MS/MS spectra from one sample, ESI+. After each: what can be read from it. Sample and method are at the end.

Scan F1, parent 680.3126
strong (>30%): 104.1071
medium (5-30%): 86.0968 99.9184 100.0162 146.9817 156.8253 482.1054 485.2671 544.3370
Fragments with one fitting formula: 104.1071 C5H14NO+, 86.0968 C5H12N+. Commonly read as 104.1071 (choline), though other structures fit. No formula scored well. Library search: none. Observed at 6.4 min.

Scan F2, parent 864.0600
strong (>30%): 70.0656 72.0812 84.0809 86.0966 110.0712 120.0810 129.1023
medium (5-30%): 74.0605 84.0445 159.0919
Fragments with one fitting formula: 159.0919 C10H11N2+, 129.1023 C6H13N2O+, 120.0810 C8H10N+, 110.0712 C5H8N3+, 86.0966 C5H12N+, 84.0809 C5H10N+, 84.0445 C4H6NO+, 74.0605 C3H8NO+, 72.0812 C4H10N+, 70.0656 C4H8N+. Commonly read as 120.0810 (phenylalanine immonium), 110.0712 (histidine immonium), 86.0966 (leucine or isoleucine immonium), though other structures fit. No formula scored well. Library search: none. Observed at 5.8 min.

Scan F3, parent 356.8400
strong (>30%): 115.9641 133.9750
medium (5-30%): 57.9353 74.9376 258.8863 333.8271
Likely inorganic or metal-containing ion. (p = 0.80). Observed at 11.9 min.

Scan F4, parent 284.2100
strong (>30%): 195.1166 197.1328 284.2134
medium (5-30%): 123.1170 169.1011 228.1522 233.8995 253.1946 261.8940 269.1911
Fragments with one fitting formula: 123.1170 C9H15+. No formula scored well. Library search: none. Observed at 7.3 min.

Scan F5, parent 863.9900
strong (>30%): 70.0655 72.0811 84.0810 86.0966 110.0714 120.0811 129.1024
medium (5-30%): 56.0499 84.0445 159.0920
Fragments with one fitting formula: 159.0920 C10H11N2+, 129.1024 C6H13N2O+, 120.0811 C8H10N+, 110.0714 C5H8N3+, 86.0966 C5H12N+, 84.0810 C5H10N+, 84.0445 C4H6NO+, 72.0811 C4H10N+, 70.0655 C4H8N+, 56.0499 C3H6N+. Commonly read as 120.0811 (phenylalanine immonium), 110.0714 (histidine immonium), 86.0966 (leucine or isoleucine immonium), though other structures fit. No formula scored well. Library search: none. Observed at 5.7 min.

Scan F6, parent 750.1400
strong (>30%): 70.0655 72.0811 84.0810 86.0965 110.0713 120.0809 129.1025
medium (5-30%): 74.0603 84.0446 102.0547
Fragments with one fitting formula: 129.1025 C6H13N2O+, 120.0809 C8H10N+, 110.0713 C5H8N3+, 102.0547 C4H8NO2+, 86.0965 C5H12N+, 84.0810 C5H10N+, 84.0446 C4H6NO+, 74.0603 C3H8NO+, 72.0811 C4H10N+, 70.0655 C4H8N+. Commonly read as 120.0809 (phenylalanine immonium), 110.0713 (histidine immonium), 86.0965 (leucine or isoleucine immonium), though other structures fit. No formula scored well. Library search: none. Observed at 5.7 min.

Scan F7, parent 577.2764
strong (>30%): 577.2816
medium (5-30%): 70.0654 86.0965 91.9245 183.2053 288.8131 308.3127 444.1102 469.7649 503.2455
Fragments with one fitting formula: 86.0965 C5H12N+, 70.0654 C4H8N+. Commonly read as 86.0965 (leucine or isoleucine immonium), 70.0654 (proline immonium), though other structures fit. No formula scored well. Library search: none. Observed at 5.6 min.

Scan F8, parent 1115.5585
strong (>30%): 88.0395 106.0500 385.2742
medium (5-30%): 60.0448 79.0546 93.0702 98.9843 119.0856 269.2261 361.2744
Fragments with one fitting formula: 119.0856 C9H11+, 106.0500 C3H8NO3+, 93.0702 C7H9+, 88.0395 C3H6NO2+, 79.0546 C6H7+, 60.0448 C2H6NO+. No formula scored well. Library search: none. Observed at 5.9 min.

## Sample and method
Source: Mus musculus
Mass spectrometer: Q Exactive
Extract: methanol-water (1:1)
Material: liver
Method: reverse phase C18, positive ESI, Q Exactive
Dataset: ABX 3D Mouse Plates 1-16
Tags: 3DMouse
Repository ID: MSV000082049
